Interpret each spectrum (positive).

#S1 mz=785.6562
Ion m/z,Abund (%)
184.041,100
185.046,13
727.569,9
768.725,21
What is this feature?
Ion formula probably C45H90N2O6P+. A better scan would help confirm this. Retention 21.9 min.

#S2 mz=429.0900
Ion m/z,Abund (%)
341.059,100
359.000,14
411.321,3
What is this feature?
Likely siloxane background ion. A better scan would help confirm this. Retention 21.7 min.

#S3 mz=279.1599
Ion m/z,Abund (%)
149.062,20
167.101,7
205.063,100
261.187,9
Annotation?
Ion formula probably C16H23O4+. Much of the strong signal is not assigned to this ion. Retention 21.8 min.

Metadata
Organism or sample type: Homo sapiens
MS platform: LTQ Velos ETD
Method: lipidomics LC-MS/MS positive mode
Clinical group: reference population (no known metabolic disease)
Material: cerebrospinal fluid
Title: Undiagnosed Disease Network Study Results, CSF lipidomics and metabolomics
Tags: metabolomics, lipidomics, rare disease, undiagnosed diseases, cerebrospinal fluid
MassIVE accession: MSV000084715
